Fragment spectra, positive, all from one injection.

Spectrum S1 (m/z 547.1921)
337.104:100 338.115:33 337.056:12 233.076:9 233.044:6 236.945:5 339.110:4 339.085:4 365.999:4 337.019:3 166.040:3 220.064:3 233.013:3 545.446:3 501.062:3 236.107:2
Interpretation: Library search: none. Ranked ion formulas (unconfirmed): C26H31N2O11+ (83% of fragment height). Retention 7.2 min.

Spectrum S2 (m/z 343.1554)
163.077:100[C10H11O2+ loss of C10H12O3] 164.082:20 163.047:12 105.035:11 105.009:6 163.013:6 341.286:6 91.051:5 113.073:5 341.213:5
Interpretation: [M+H]+ of C20H22O5; best candidate, uncertain: Di(propylene glycol) dibenzoate, CC(COCC(C)OC(=O)c1ccccc1)OC(=O)c1ccccc1. A better scan would help confirm this. (p = 0.50). Retention 7.2 min.
Structure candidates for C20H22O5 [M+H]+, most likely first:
- 0.50 Di(propylene glycol) dibenzoate, CC(COCC(C)OC(=O)c1ccccc1)OC(=O)c1ccccc1
- 0.04 2-(2-benzoyloxypropoxy)propyl benzoate, CC(COC(=O)c1ccccc1)OCC(C)OC(=O)c1ccccc1
- 0.46 something else

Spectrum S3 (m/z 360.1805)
163.075:100[C10H11O2+ loss of C10H15NO3] 219.140:24[C14H19O2+ loss of C6H7NO3] 339.224:24 105.037:23 175.036:18 301.154:18 337.201:13 163.023:12 162.986:7
Interpretation: Tentative composition C20H26NO5+. (p = 0.52). Retention 6.8 min.

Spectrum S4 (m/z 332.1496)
149.060:100[C9H9O2+ loss of C9H13NO3] 150.068:13 150.045:10 233.073:10 276.832:9 216.932:9 105.042:8 170.110:8 205.079:7 217.089:7 245.202:6
Interpretation: Composition C18H22NO5+; not identified further. A better scan would help confirm this. (p = 0.93). Retention 7.7 min.

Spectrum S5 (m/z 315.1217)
149.061:100[C9H9O2+ loss of C9H10O3] 105.037:24 150.062:17 215.991:4 313.255:4 148.979:4 249.211:4 256.247:3
Interpretation: [M+H]+ of C18H18O5; best candidate, uncertain: Diethylene glycol dibenzoate, O=C(OCCOCCOC(=O)c1ccccc1)c1ccccc1. A better scan would help confirm this. (p = 0.62). Retention 7.1 min.
Structure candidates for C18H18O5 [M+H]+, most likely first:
- 0.62 Diethylene glycol dibenzoate, O=C(OCCOCCOC(=O)c1ccccc1)c1ccccc1
- 0.38 something else

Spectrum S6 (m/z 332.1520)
149.060:100[C9H9O2+ loss of C9H13NO3] 263.258:15 149.016:14 209.086:13 315.107:13 296.226:12 315.081:11 150.066:11 317.161:11 207.121:10 313.228:9 315.137:8 330.199:7 329.140:5 149.169:4 151.144:4 172.041:3 149.093:3
Interpretation: Composition C18H22NO5+; not identified further. A better scan would help confirm this. (p = 0.93). Retention 7.1 min.

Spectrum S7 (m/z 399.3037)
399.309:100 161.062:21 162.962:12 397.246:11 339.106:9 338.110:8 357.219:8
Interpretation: Tentative composition C21H44NaO5+. This ion alone may not settle the call. Retention 6.8 min.

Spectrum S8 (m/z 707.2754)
365.137:100 366.140:26 365.075:16[C22H14NaO4+] 373.175:5[C23H26NaO3+] 428.909:5 184.081:5 243.083:5 392.172:5 311.213:4 209.119:4[C12H17O3+] 388.886:4 691.143:4 279.010:4 394.159:4 409.056:4 337.107:4 359.162:3 705.463:3 459.099:3 337.070:3 338.088:3 584.398:2 537.531:2 417.039:2 704.403:2 395.072:2 413.264:2 532.335:2
Interpretation: Tentatively Di(propylene glycol) dibenzoate, CC(COCC(C)OC(=O)c1ccccc1)OC(=O)c1ccccc1 or a related isomer (C20H22O5, [2M+Na]+). This ion alone may not settle the call. (p = 0.58). Retention 7.4 min.

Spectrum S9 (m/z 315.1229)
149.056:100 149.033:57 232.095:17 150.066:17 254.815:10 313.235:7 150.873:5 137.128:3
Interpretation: Tentative composition C18H19O5+. A better scan would help confirm this. Much of the strong signal is not assigned to this ion. Retention 7.6 min.

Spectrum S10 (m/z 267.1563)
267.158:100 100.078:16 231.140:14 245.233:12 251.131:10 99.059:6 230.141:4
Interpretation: Tentative composition C15H23O4+. A better scan would help confirm this. Retention 7.5 min.

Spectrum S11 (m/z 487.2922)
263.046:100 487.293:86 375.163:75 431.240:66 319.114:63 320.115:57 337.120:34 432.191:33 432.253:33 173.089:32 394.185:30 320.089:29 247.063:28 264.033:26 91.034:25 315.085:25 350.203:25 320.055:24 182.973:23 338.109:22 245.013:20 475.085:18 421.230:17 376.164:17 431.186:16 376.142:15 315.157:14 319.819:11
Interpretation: Tentative composition C29H44O4P+. A better scan would help confirm this. Much of the strong signal is not assigned to this ion. Retention 6.9 min.

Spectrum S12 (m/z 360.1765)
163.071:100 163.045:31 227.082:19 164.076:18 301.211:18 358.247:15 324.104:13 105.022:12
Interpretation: Composition C20H26NO5+; not identified further. A better scan would help confirm this. Much of the strong signal is not assigned to this ion. Retention 7.3 min.

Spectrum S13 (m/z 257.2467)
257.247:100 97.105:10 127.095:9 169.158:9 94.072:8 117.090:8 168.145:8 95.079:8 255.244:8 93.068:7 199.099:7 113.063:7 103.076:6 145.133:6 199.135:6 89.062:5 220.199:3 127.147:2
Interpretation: Composition C16H33O2+; not identified further. A better scan would help confirm this. Retention 7.6 min.

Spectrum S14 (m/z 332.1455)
149.058:100[C9H9O2+ loss of C9H13NO3] 314.291:14 149.027:13 150.066:13 291.092:13 315.041:11 148.982:9 315.224:9 105.035:9[C7H5O+] 151.068:8 314.263:7 239.242:6
Interpretation: Composition C18H22NO5+; not identified further. A better scan would help confirm this. (p = 0.94). Retention 7.6 min.

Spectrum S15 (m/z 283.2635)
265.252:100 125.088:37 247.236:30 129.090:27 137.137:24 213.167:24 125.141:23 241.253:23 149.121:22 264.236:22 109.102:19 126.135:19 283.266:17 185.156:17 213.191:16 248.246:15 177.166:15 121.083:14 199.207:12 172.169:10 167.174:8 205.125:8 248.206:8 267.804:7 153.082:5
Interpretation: Ion C18H35O2+, likely [M+H]+ of C18H34O2; structure open. Much of the strong signal is not assigned to this ion. Retention 6.8 min.

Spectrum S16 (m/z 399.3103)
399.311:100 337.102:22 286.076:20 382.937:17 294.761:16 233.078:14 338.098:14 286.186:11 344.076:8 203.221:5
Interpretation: Tentative composition C21H44NaO5+. This ion alone may not settle the call. Retention 6.8 min.

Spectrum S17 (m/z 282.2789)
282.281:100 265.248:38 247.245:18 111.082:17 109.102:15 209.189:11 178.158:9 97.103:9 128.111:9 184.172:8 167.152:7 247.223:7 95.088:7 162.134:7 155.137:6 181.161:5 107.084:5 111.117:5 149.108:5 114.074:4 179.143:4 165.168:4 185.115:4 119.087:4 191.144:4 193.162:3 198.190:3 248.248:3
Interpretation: Composition C18H36NO+; not identified further. Retention 7.3 min.

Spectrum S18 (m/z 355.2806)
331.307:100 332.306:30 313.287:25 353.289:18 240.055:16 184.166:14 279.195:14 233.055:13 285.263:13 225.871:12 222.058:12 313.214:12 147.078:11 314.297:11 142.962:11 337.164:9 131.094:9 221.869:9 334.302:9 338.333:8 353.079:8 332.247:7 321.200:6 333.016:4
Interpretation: Tentative composition C21H39O4+. A better scan would help confirm this. Much of the strong signal is not assigned to this ion. Retention 6.8 min.

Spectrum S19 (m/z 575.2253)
337.110:100[C20H17O5+] 365.135:76 261.114:55[C15H17O4+] 366.141:43 261.085:19 338.122:18 337.023:15 233.086:12 317.163:12[C15H25O7+] 339.059:11[C20H12NaO4+] 572.577:11 339.125:11[C20H19O5+] 234.062:11 365.085:10 262.073:10 489.359:9 339.086:8 259.078:8 365.040:7 342.881:7 509.487:7 364.380:6 365.686:6 405.163:6 309.030:5 262.104:5 364.777:4 412.322:4
Interpretation: Ion C31H36NaO9+, likely [M+Na]+ of C31H36O9; structure open. A better scan would help confirm this. (p = 0.72). Retention 7.1 min.

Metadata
MS platform: maXis
Study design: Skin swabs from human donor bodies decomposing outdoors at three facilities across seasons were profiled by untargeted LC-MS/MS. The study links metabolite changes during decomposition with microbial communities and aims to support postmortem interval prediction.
Run type: blank
Method: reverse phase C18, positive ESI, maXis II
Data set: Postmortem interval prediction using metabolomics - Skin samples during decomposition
